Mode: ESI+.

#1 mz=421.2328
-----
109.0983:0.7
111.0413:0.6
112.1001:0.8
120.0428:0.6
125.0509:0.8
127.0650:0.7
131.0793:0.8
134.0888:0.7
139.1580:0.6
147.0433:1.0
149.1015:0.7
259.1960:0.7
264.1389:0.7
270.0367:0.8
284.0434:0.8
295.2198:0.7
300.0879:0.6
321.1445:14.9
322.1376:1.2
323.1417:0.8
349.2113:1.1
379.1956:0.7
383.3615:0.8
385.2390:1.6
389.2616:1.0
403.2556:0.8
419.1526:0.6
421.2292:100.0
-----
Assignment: Tentatively Tri(butoxyethyl)phosphate, CCCCOCCOP(=O)(OCCOCCCC)OCCOCCCC (C18H39O7P, [M+Na]+). Confidence 0.61. tR 24.3 min.
Structure candidates for C18H39O7P [M+Na]+, most likely first: 0.61 Tri(butoxyethyl)phosphate, CCCCOCCOP(=O)(OCCOCCCC)OCCOCCCC; 0.39 not listed
Peak assignments: 111.0413 C4H8NaO2+; 147.0433 C9H7O2+; 321.1445 C12H27NaO6P+; 421.2292 C18H39NaO7P+ precursor

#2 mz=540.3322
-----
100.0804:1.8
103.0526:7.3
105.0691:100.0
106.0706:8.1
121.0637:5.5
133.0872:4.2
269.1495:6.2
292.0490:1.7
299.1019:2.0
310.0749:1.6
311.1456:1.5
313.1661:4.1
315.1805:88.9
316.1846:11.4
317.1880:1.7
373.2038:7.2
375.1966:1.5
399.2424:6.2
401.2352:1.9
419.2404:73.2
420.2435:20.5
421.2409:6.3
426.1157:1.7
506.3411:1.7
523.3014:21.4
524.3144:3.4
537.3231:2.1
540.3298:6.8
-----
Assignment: Losses from the precursor: NH3 to 523.3014. Low-mass fragments fit 105.0691 C8H9+. tR 24.3 min.

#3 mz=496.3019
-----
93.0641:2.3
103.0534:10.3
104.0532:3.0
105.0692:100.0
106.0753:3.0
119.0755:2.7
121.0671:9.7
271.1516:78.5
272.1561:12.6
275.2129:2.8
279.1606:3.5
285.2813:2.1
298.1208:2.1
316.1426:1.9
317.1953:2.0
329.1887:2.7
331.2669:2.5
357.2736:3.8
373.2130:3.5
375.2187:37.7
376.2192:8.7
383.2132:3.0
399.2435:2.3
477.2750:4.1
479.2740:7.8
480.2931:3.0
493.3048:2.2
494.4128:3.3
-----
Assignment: Low-mass fragments fit 105.0692 C8H9+, 103.0534 C8H7+. Candidate ion formulas, none certain: C29H42N3O2S+ (score 0.31, explains 91%). tR 24.3 min.

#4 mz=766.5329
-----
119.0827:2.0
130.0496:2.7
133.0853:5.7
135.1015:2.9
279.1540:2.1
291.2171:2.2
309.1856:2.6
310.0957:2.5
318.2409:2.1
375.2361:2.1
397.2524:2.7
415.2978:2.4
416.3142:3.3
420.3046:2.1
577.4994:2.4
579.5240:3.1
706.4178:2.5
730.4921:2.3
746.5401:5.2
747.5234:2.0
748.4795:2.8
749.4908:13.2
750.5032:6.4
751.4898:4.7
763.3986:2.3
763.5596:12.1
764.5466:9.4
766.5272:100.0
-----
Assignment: Best ion formula, uncertain: C39H76NO13+. This scan alone may not settle the call. tR 24.8 min.

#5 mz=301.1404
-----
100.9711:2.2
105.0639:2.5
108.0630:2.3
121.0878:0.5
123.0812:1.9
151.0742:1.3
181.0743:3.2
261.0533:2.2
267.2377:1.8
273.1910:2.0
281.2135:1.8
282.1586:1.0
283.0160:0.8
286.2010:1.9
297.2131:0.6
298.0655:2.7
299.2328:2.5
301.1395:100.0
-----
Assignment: Ion formula C16H22NaO4+; adduct and structure open. Another ion of the same compound would help confirm this. tR 24.9 min.

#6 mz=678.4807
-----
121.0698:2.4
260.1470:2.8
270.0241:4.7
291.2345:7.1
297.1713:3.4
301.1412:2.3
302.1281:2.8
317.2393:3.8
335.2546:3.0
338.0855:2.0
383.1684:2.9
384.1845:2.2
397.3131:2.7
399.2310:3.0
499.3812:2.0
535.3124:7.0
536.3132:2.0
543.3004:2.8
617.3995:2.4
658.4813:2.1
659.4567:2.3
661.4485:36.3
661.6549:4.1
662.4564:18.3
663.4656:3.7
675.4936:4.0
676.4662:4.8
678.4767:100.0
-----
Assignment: C35H68NO11+; most likely C35H64O11 as [M+NH4]+. No structure assigned. This scan alone may not settle the call. Confidence 0.80. tR 25.0 min.
Structure candidates for C35H64O11 [M+NH4]+, most likely first: 0.40 CCCCCCCCCc1ccc(OCCOCCOCCOCCOCCOCCOCCOCCOCCOCCO)cc1; 0.04 CC(C)CCCCCCc1ccc(OCCOCCOCCOCCOCCOCCOCCOCCOCCOCCO)cc1; 0.03 CCCCCCCCCc1ccccc1OCCOCCOCCOCCOCCOCCOCCOCCOCCOCCO; 0.03 CC(C)C(C)CC(C)(C)c1ccc(OCCOCCOCCOCCOCCOCCOCCOCCOCCOCCO)cc1; 0.03 CCCCCCC(C)(C)c1ccc(OCCOCCOCCOCCOCCOCCOCCOCCOCCOCCO)cc1; 0.47 not listed
Peak assignments: 260.1470 C12H22NO5+; 301.1412 C18H21O4+; 335.2546 C21H35O3+; 384.1845 C15H30NO10+; 535.3124 C26H47O11+; 661.4485 C35H65O11+; 678.4767 C35H68NO11+ precursor

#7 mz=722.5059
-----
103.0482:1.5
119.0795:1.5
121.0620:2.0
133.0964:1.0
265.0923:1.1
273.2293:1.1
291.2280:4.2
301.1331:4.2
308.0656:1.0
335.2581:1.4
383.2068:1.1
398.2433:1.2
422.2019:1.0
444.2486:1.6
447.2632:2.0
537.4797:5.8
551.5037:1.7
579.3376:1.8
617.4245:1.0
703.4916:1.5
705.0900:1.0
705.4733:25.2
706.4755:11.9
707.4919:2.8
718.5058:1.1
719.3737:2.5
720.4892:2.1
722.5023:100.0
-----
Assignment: Best ion formula, uncertain: C37H72NO12+. This scan alone may not settle the call. Confidence 0.75. tR 25.1 min.
Peak assignments: 265.0923 C10H17O8+; 291.2280 C19H31O2+; 335.2581 C21H35O3+; 422.2019 C18H32NO10+; 551.5037 C35H67O4+; 579.3376 C28H51O12+; 705.4733 C37H69O12+; 722.5023 C37H72NO12+ precursor

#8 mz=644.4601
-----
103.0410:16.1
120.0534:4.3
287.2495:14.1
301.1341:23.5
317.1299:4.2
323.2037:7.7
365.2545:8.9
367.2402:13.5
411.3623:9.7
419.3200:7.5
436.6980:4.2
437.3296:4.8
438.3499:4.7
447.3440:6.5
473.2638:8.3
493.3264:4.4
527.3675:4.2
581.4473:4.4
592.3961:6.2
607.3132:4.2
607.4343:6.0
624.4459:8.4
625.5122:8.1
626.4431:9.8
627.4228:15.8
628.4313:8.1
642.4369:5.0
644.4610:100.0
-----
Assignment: Losses from the precursor: H2O to 626.4431, HF to 624.4459. tR 25.1 min.

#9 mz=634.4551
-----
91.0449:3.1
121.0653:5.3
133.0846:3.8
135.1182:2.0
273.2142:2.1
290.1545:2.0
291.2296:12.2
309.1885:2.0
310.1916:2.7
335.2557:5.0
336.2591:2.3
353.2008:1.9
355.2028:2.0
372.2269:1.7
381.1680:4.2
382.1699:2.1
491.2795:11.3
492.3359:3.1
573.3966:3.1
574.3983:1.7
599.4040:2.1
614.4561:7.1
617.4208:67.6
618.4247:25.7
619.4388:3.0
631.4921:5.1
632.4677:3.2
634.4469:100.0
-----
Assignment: Tentatively Nonoxynol-9, CCCCCCCCCc1ccc(OCCOCCOCCOCCOCCOCCOCCOCCOCCO)cc1 (C33H60O10, [M+NH4]+). Confidence 0.50. tR 25.1 min.
Structure candidates for C33H60O10 [M+NH4]+, most likely first: 0.50 Nonoxynol-9, CCCCCCCCCc1ccc(OCCOCCOCCOCCOCCOCCOCCOCCOCCO)cc1; 0.08 CCC(C)CCC(CC)c1ccc(OCCOCCOCCOCCOCCOCCOCCOCCOCCO)cc1; 0.07 CCC(C)CC(C)(CC)c1ccc(OCCOCCOCCOCCOCCOCCOCCOCCOCCO)cc1; 0.03 CCCCCCC(C)(C)c1ccc(OCCOCCOCCOCCOCCOCCOCCOCCOCCO)cc1; 0.32 not listed
Peak assignments: 121.0653 C8H9O+; 133.0846 C6H13O3+; 291.2296 C19H31O2+; 335.2557 C21H35O3+; 491.2795 C24H43O10+; 573.3966 C31H57O9+; 617.4208 C33H61O10+; 634.4469 C33H64NO10+ precursor

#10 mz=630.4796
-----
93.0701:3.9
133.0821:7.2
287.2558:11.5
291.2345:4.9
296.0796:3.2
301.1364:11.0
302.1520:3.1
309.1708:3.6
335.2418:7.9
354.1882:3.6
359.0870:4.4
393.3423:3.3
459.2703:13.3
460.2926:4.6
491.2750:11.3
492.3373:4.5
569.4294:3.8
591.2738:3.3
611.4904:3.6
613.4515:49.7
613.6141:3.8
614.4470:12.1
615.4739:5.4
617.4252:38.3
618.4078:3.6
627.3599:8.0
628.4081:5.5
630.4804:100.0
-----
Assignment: Best ion formula, uncertain: C31H68NO11+. This scan alone may not settle the call. Confidence 0.72. tR 25.1 min.
Peak assignments: 93.0701 C7H9+; 287.2558 C17H35O3+; 335.2418 C17H35O6+; 613.4515 C31H65O11+; 614.4470 C30H64NO11+; 630.4804 C31H68NO11+ precursor

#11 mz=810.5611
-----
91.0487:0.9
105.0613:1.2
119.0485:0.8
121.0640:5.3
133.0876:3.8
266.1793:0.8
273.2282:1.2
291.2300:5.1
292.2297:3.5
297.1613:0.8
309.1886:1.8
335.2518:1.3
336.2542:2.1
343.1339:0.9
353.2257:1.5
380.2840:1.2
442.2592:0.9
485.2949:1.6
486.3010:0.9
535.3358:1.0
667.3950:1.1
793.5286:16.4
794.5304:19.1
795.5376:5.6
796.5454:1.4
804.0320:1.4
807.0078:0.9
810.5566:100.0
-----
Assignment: C41H80NO14+; most likely C41H76O14 as [M+NH4]+. No structure assigned. Confidence 0.85. tR 25.2 min.
Structure candidates for C41H76O14 [M+NH4]+, most likely first: 0.52 CCCCCCCCCc1ccc(OCCOCCOCCOCCOCCOCCOCCOCCOCCOCCOCCOCCOCCO)cc1; 0.04 CCC(C)CCC(CC)c1ccc(OCCOCCOCCOCCOCCOCCOCCOCCOCCOCCOCCOCCOCCO)cc1; 0.44 not listed
Peak assignments: 119.0485 C8H7O+; 121.0640 C8H9O+; 291.2300 C19H31O2+; 297.1613 C23H21+; 309.1886 C14H29O7+; 336.2542 C20H34NO3+; 353.2257 C27H29+; 485.2949 C22H45O11+; 793.5286 C41H77O14+; 810.5566 C41H80NO14+ precursor

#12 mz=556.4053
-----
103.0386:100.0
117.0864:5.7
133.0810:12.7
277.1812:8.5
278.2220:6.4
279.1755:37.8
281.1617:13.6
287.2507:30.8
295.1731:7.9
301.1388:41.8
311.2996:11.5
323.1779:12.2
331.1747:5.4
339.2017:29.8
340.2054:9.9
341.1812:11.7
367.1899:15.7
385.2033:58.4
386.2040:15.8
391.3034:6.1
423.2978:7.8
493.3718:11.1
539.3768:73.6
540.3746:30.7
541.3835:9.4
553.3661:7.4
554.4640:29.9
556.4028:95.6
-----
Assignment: Losses from the precursor: NH3 to 539.3768. Low-mass fragments fit 103.0386 C4H7O3+. tR 25.2 min.

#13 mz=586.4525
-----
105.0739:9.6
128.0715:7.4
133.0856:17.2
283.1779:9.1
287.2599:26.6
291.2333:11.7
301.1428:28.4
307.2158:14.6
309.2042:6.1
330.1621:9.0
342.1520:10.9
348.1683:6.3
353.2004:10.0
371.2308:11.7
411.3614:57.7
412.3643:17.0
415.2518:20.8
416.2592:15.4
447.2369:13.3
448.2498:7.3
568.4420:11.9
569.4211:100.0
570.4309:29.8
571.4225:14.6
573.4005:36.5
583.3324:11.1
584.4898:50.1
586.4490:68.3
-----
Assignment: Best ion formula, uncertain: C29H64NO10+. This scan alone may not settle the call. tR 25.2 min.

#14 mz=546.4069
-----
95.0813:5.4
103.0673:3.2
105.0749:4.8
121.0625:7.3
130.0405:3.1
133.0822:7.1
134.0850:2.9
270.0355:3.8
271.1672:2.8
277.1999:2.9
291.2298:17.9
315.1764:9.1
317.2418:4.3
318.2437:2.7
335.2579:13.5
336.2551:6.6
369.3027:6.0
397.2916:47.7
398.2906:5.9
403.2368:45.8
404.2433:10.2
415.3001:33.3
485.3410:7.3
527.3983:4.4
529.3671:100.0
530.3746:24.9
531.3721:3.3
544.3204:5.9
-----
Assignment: C29H56NO8+; most likely C29H52O8 as [M+NH4]+. No structure assigned. This scan alone may not settle the call. Confidence 0.76. tR 25.3 min.
Peak assignments: 291.2298 C19H31O2+; 315.1764 C16H27O6+; 397.2916 C23H41O5+; 398.2906 C22H40NO5+; 415.3001 C23H43O6+; 485.3410 C27H49O7+; 529.3671 C29H53O8+

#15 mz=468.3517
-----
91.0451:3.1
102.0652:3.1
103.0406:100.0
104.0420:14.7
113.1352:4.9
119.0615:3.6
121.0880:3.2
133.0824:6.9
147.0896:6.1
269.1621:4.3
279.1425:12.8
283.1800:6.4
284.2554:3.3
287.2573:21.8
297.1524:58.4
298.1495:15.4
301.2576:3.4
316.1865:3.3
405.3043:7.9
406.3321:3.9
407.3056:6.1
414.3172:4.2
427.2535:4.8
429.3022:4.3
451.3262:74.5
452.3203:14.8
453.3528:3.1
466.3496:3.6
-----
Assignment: Candidate ion formulas, none certain: C23H50NO8+ (score 0.22, explains 63%). tR 25.3 min.

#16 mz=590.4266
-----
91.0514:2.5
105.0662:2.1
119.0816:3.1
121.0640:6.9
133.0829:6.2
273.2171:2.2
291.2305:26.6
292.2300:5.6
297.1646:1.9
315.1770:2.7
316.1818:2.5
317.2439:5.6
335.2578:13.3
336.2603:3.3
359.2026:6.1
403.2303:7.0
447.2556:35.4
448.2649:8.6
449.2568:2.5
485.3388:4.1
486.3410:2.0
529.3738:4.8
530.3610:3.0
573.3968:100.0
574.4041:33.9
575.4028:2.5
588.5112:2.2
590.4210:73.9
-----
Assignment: Best ion formula, uncertain: C31H60NO9+. Confidence 0.57. tR 25.5 min.
Structure candidates for C31H56O9 [M+NH4]+, most likely first: 0.13 CCCCCCCCCc1ccc(OCCOCCOCCOCCOCCOCCOCCOCCO)cc1; 0.07 CCCCCCC(C)(C)c1ccc(OCCOCCOCCOCCOCCOCCOCCOCCO)cc1; 0.80 not listed
Peak assignments: 121.0640 C8H9O+; 291.2305 C19H31O2+; 317.2439 C21H33O2+; 359.2026 C18H31O7+; 403.2303 C20H35O8+; 447.2556 C22H39O9+; 529.3738 C29H53O8+; 573.3968 C31H57O9+; 590.4210 C31H60NO9+ precursor

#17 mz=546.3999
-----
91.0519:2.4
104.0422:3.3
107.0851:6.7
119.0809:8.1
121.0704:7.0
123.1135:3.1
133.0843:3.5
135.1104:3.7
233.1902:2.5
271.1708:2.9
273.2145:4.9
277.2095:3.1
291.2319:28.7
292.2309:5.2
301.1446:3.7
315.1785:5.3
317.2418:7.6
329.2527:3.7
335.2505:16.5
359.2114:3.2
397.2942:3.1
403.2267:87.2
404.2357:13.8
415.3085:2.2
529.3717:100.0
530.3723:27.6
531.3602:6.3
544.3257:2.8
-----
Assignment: C29H56NO8+; most likely C29H52O8 as [M+NH4]+. No structure assigned. This scan alone may not settle the call. Confidence 0.80. tR 25.5 min.
Structure candidates for C29H52O8 [M+NH4]+, most likely first: 0.06 CCCCCCC(C)(C)c1ccc(OCCOCCOCCOCCOCCOCCOCCO)cc1; 0.04 CCCCCCCCCc1ccc(OCCOCCOCCOCCOCCOCCOCCO)cc1; 0.90 not listed
Peak assignments: 107.0851 C8H11+; 291.2319 C19H31O2+; 315.1785 C16H27O6+; 529.3717 C29H53O8+

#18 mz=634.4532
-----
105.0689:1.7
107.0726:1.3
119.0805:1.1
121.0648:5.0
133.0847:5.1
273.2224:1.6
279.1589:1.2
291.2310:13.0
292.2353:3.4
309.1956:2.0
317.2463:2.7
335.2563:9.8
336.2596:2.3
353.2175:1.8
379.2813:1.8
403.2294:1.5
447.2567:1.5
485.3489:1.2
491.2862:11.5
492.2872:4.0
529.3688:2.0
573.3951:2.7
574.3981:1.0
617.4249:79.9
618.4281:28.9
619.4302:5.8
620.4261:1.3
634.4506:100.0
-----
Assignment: Tentatively Nonoxynol-9, CCCCCCCCCc1ccc(OCCOCCOCCOCCOCCOCCOCCOCCOCCO)cc1 (C33H60O10, [M+NH4]+). Confidence 0.53. tR 25.6 min.
Structure candidates for C33H60O10 [M+NH4]+, most likely first: 0.53 Nonoxynol-9, CCCCCCCCCc1ccc(OCCOCCOCCOCCOCCOCCOCCOCCOCCO)cc1; 0.08 CCC(C)CCC(CC)c1ccc(OCCOCCOCCOCCOCCOCCOCCOCCOCCO)cc1; 0.07 CCC(C)CC(C)(CC)c1ccc(OCCOCCOCCOCCOCCOCCOCCOCCOCCO)cc1; 0.03 CCCCCCC(C)(C)c1ccc(OCCOCCOCCOCCOCCOCCOCCOCCOCCO)cc1; 0.29 not listed
Peak assignments: 121.0648 C8H9O+; 133.0847 C6H13O3+; 291.2310 C19H31O2+; 335.2563 C21H35O3+; 491.2862 C24H43O10+; 617.4249 C33H61O10+; 634.4506 C33H64NO10+ precursor

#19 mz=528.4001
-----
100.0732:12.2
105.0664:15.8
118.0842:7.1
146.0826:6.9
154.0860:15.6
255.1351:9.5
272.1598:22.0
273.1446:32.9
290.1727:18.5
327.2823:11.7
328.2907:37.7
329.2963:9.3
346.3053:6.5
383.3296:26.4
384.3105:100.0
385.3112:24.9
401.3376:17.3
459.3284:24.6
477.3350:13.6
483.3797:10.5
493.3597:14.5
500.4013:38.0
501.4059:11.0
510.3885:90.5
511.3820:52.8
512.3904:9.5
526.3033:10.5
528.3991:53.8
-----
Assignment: C28H54N3O6+; most likely C28H53N3O6 as [M+H]+. No structure assigned. Confidence 0.81. tR 25.6 min.
Peak assignments: 105.0664 C3H9N2O2+; 154.0860 C8H12NO2+; 272.1598 C12H22N3O4+; 273.1446 C12H21N2O5+; 290.1727 C17H24NO3+; 346.3053 C18H40N3O3+; 383.3296 C27H43O+; 384.3105 C22H42NO4+; 483.3797 C27H51N2O5+; 493.3597 C28H49N2O5+; 500.4013 C27H54N3O5+; 510.3885 C28H52N3O5+; 528.3991 C28H54N3O6+ precursor

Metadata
Organism or sample type: Bacteria (unidentified marine isolate)
MS platform: micrOTOF-Q II
This injection: insecticidal activity class: C; medium: A1 liquid medium; material: bacterial culture extract; method: C18 reverse phase, ESI positive, micrOTOF-Q II; extract: ethyl acetate
Project: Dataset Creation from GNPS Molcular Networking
